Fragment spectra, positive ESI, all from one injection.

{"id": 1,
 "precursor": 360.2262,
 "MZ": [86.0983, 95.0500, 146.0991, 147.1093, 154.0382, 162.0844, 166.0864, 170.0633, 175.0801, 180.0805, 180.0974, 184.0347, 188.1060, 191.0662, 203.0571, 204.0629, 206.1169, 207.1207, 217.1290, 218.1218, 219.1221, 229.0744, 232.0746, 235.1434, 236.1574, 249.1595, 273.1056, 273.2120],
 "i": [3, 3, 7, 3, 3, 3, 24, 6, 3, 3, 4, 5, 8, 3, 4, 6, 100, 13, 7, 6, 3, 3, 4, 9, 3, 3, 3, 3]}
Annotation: Best ion formula, uncertain: C20H30N3O3+. Observed at 235 s.
Assigned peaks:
- 166.0864 C9H12NO2+ loss of C11H18N2O
- 188.1060 C12H14NO+ loss of C8H16N2O2
- 206.1169 C12H16NO2+ loss of C8H14N2O
- 235.1434 C13H19N2O2+ loss of C7H11NO

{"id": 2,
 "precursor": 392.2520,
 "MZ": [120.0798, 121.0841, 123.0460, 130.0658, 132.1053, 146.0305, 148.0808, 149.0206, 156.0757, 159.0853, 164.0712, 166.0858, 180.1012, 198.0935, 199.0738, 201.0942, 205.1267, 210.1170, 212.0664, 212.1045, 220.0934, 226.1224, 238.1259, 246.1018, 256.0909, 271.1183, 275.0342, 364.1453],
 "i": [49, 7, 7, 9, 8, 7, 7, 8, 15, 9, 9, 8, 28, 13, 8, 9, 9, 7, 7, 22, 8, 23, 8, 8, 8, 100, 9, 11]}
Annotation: Best ion formula, uncertain: C21H34N3O4+. Much of the strong signal is not assigned to this ion. Observed at 236 s.

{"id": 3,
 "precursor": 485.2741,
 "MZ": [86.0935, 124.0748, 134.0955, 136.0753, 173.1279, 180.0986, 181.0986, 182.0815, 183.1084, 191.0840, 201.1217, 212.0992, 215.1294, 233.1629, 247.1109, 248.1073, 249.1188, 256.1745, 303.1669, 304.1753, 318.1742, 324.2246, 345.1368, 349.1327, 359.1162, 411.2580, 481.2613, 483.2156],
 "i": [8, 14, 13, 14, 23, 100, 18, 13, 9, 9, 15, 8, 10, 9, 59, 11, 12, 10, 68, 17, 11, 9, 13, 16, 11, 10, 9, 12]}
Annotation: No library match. No formula scored well. Low-mass fragments fit 134.0955 C9H12N+. Observed at 244 s.

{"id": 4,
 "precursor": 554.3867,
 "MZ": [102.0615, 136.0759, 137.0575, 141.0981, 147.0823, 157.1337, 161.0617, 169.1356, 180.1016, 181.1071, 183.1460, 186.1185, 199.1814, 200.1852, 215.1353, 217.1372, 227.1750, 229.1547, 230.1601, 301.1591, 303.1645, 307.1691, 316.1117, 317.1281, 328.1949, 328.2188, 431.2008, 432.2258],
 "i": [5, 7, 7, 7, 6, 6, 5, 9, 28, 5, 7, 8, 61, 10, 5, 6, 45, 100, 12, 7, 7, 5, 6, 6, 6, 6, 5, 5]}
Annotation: Best ion formula, uncertain: C28H52N5O6+. Observed at 245 s.
Ranked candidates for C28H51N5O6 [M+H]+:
- CCC(C)C(NC(=O)C(N)CC(C)C)C(=O)NC(C(=O)NC(C(=O)N1CCCC1C(=O)O)C(C)CC)C(C)C (in silico) 10%
- none of these 90%
Assigned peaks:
- 136.0759 C8H10NO+
- 157.1337 C8H17N2O+
- 180.1016 C10H14NO2+
- 227.1750 C12H23N2O2+
- 229.1547 C11H21N2O3+
- 301.1591 C22H21O+
- 303.1645 C12H23N4O5+
- 328.1949 C14H26N5O4+
- 328.2188 C11H30N5O6+

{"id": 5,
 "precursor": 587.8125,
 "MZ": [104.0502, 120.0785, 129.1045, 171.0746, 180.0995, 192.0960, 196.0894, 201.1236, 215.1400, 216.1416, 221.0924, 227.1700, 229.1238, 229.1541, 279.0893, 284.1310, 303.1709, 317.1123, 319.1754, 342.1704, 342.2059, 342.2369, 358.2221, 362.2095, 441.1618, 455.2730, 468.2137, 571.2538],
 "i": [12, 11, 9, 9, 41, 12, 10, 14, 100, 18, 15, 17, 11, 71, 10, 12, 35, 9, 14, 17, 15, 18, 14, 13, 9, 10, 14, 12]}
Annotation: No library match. No formula scored well. Low-mass fragments fit 104.0502 C7H6N+. Observed at 255 s.

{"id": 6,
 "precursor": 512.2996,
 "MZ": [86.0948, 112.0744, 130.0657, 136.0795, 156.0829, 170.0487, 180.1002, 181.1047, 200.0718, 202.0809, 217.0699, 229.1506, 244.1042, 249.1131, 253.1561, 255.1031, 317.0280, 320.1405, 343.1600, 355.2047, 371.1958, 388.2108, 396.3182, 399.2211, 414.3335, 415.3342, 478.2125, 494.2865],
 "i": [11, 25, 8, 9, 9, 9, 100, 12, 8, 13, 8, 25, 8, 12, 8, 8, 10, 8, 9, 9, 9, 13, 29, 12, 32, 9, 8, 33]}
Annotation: Best ion formula, uncertain: C27H46NO6S+. Observed at 255 s.
Assigned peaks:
- 86.0948 C5H12N+
- 112.0744 C6H10NO+
- 130.0657 C9H8N+
- 136.0795 C5H14NOS+
- 156.0829 C8H14NS+
- 170.0487 C4H12NO4S+
- 180.1002 C10H14NO2+
- 200.0718 C9H14NO2S+
- 202.0809 C13H14S+•
- 217.0699 C9H13O6+
- 249.1131 C11H21O4S+
- 253.1561 C18H21O+
- 255.1031 C13H19O3S+
- 388.2108 C19H34NO5S+ loss of C8H12O
- 414.3335 C27H44NO2+ loss of H2O4S

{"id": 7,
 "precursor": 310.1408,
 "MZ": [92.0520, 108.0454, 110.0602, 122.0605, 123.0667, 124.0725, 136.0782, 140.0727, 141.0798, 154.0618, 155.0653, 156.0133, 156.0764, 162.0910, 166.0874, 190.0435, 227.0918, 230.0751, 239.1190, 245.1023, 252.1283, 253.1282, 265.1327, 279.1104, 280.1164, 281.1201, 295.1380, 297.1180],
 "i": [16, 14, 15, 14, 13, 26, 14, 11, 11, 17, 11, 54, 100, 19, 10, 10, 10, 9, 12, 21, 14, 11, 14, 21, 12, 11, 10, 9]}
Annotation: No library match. No formula scored well. Low-mass fragments fit 122.0605 C7H8NO+, 110.0602 C6H8NO+. Observed at 256 s.

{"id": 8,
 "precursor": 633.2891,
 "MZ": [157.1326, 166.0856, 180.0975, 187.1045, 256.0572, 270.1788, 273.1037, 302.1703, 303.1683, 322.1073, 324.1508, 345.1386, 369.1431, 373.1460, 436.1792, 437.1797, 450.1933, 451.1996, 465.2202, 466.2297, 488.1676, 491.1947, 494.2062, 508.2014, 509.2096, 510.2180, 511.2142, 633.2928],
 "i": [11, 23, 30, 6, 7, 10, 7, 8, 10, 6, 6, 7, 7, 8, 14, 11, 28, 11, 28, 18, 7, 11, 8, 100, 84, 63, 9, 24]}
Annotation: Best ion formula, uncertain: C34H41N4O8+. Observed at 260 s.
Assigned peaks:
- 157.1326 C8H17N2O+
- 166.0856 C9H12NO2+
- 180.0975 C5H14N3O4+
- 270.1788 C13H24N3O3+
- 273.1037 C6H17N4O8+
- 302.1703 C13H24N3O5+
- 303.1683 C17H23N2O3+
- 322.1073 C19H16NO4+
- 369.1431 C20H21N2O5+
- 437.1797 C23H25N4O5+ loss of C11H16O3
- 450.1933 C29H26N2O3+•
- 465.2202 C23H33N2O8+ loss of C11H8N2
- 466.2297 C26H32N3O5+ loss of C8H9NO3
- 488.1676 C28H26NO7+ loss of C6H15N3O
- 491.1947 C31H27N2O4+ loss of C3H14N2O4
- 509.2096 C27H31N3O7+•
- 510.2180 C27H32N3O7+ loss of C7H9NO
- 633.2928 C34H41N4O8+ (precursor)

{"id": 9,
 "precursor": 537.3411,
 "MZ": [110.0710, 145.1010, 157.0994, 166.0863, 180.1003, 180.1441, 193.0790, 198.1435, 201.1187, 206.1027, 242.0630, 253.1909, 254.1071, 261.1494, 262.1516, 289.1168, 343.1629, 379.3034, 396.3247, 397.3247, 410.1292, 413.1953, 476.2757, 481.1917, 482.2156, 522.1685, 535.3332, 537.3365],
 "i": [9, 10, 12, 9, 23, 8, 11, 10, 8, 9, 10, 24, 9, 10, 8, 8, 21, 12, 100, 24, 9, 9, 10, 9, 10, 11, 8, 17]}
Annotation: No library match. No formula scored well. Precursor loses C2H8NO4P to 396.3247. Low-mass fragments fit 145.1010 C11H13+. Observed at 262 s.

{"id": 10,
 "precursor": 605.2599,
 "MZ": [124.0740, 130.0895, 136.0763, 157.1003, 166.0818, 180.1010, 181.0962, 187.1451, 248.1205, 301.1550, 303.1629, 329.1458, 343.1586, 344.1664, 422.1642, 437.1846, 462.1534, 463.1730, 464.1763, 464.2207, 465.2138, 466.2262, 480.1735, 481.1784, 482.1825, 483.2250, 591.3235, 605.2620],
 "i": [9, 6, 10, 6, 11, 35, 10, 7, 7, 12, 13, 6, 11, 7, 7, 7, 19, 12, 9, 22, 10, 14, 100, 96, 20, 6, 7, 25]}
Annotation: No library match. No formula scored well. Low-mass fragments fit 157.1003 C12H13+, 136.0763 C8H10NO+. Observed at 263 s.

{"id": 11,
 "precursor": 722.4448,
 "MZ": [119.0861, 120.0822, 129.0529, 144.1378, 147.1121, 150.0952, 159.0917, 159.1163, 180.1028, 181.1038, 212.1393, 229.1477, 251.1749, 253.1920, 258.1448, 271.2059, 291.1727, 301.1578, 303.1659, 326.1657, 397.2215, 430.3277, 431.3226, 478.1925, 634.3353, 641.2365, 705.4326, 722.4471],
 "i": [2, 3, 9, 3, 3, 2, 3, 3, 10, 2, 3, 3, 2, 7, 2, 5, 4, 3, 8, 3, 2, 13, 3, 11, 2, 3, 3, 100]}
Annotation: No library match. No formula scored well. Low-mass fragments fit 159.1163 C12H15+, 119.0861 C9H11+. Observed at 271 s.

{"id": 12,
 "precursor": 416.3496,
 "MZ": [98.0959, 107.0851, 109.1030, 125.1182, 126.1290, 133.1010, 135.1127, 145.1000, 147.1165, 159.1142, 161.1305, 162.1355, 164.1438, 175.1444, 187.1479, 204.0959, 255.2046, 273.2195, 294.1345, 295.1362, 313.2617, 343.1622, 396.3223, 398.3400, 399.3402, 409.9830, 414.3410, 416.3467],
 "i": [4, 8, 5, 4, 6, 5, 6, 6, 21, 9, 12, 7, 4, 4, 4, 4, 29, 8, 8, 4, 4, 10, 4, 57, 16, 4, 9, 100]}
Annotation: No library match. No formula scored well. Precursor loses H2O to 398.3400. Low-mass fragments fit 164.1438 C11H18N+, 147.1165 C11H15+, 133.1010 C10H13+, 107.0851 C8H11+, 98.0959 C6H12N+. Observed at 283 s.

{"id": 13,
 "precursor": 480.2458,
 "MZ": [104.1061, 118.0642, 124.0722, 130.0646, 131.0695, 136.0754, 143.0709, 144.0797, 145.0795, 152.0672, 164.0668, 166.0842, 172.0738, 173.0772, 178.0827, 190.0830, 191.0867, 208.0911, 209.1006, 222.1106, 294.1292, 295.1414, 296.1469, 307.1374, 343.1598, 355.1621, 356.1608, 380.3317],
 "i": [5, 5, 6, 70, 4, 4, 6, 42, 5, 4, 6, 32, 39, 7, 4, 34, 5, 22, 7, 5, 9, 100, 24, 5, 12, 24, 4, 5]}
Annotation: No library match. No formula scored well. Low-mass fragments fit 144.0797 C10H10N+, 130.0646 C9H8N+, 118.0642 C8H8N+. Commonly read as 130.0646 (indole methylene), though other structures fit. Observed at 284 s.

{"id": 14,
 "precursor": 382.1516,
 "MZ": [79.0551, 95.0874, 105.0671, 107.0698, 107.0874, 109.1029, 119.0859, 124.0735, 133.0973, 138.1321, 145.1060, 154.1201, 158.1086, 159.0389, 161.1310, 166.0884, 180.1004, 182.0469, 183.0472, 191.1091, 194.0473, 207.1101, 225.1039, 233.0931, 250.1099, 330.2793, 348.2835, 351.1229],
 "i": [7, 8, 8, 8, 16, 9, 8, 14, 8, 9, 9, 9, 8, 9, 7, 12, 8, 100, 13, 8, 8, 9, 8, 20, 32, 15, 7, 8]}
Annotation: [M+H]+ of C16H23N5O4S; best candidate, uncertain: CSc1nc(NCC=C(C)C)c2ncn(C3OC(CO)C(O)C3O)c2n1. Observed at 291 s.
Ranked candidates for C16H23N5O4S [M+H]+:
- CSc1nc(NCC=C(C)C)c2ncn(C3OC(CO)C(O)C3O)c2n1 68%
- none of these 32%
Assigned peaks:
- 79.0551 C6H7+
- 107.0698 C4H11O3+
- 119.0859 C9H11+
- 124.0735 C5H8N4+•
- 133.0973 C5H13N2O2+
- 159.0389 C5H7N2O4+
- 161.1310 C12H17+
- 166.0884 C6H16NO2S+
- 180.1004 C10H14NO2+
- 182.0469 C5H12NO4S+
- 183.0472 C9H11O2S+ loss of C7H13N5O2
- 191.1091 C9H19O2S+ loss of C7H5N5O2
- 225.1039 C11H17N2OS+ loss of C5H7N3O3

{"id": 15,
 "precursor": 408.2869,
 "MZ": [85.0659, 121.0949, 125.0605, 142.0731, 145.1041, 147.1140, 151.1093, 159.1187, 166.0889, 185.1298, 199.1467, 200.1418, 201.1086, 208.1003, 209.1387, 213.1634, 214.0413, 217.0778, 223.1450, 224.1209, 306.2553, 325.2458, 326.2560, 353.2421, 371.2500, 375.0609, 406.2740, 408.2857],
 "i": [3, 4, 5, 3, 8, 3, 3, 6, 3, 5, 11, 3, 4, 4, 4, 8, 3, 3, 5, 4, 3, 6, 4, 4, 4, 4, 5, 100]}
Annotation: Best ion formula, uncertain: C27H38NO2+. Observed at 292 s.

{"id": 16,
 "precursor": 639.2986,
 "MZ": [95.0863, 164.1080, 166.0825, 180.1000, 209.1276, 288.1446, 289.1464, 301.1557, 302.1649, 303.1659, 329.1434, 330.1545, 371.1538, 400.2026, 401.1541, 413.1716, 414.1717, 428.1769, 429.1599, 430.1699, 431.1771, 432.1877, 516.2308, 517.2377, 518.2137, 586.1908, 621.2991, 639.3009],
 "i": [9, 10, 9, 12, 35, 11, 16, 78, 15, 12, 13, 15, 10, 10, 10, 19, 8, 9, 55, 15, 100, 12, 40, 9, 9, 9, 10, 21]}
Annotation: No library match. No formula scored well. Low-mass fragments fit 95.0863 C7H11+. Observed at 304 s.

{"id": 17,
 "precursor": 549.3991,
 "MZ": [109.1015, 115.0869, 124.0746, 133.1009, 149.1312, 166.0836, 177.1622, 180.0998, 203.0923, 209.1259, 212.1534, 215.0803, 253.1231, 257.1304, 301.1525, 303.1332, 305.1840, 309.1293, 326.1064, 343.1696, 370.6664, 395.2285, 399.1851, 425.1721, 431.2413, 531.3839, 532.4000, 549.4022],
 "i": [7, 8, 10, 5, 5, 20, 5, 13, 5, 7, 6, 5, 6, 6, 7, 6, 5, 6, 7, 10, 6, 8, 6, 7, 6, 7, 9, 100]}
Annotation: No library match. No formula scored well. Low-mass fragments fit 133.1009 C10H13+, 115.0869 C5H11N2O+, 109.1015 C8H13+. Observed at 305 s.

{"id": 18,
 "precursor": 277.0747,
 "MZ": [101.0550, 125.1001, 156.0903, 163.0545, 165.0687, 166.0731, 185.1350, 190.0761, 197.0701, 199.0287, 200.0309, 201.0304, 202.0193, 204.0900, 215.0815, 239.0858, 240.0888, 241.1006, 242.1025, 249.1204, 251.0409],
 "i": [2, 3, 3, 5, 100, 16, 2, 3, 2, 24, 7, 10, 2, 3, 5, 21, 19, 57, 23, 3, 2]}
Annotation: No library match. Tentative formulas, best first: C19H14Cl+ (41% of fragment height). Precursor loses C6H6 to 199.0287. Observed at 313 s.

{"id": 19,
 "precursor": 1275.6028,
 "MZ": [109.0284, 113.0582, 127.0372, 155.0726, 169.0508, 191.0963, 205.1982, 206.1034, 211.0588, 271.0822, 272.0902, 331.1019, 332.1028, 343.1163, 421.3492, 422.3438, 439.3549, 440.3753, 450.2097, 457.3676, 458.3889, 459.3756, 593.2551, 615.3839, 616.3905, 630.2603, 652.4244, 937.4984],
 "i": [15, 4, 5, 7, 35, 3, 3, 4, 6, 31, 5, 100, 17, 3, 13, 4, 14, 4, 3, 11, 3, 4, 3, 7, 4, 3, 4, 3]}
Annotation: Likely Soyasaponin Af, CC(=O)OCC1OC(OC2C(O)COC(OC3C(O)C(C)(C)CC4C5=CCC6C7(C)CCC(OC8OC(C(=O)O)C(O)C(O)C8OC8OC(CO)C(O)C(O)C8O)C(C)(CO)C7CCC6(C)C5(C)CCC43C)C2O)C(OC(C)=O)C(OC(C)=O)C1OC(C)=O or a close isomer (C61H94O28, [M+H]+). Observed at 316 s.
Ranked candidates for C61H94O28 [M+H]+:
- Soyasaponin Af, CC(=O)OCC1OC(OC2C(O)COC(OC3C(O)C(C)(C)CC4C5=CCC6C7(C)CCC(OC8OC(C(=O)O)C(O)C(O)C8OC8OC(CO)C(O)C(O)C8O)C(C)(CO)C7CCC6(C)C5(C)CCC43C)C2O)C(OC(C)=O)C(OC(C)=O)C1OC(C)=O 73%
- none of these 27%
Assigned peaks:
- 109.0284 C6H5O2+
- 127.0372 C6H7O3+
- 211.0588 C10H11O5+
- 271.0822 C12H15O7+
- 331.1019 C14H19O9+
- 421.3492 C23H49O6+
- 439.3549 C30H47O2+
- 457.3676 C30H49O3+

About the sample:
Listed for the study as a whole: Homo sapiens, Bacteria
Mass spectrometer: Orbitrap Fusion
Preparation in this study: Fecal samples; TMT MS3 quantitative proteomics on Orbitrap Fusion; metabolomics by LC-MS/MS on Bruker Maxis qTOF.
Data set: UC Severity Multiomics MSV000082094
Keywords: Ulcerative Colitis, Metaproteomics, Quantitative Proteomics
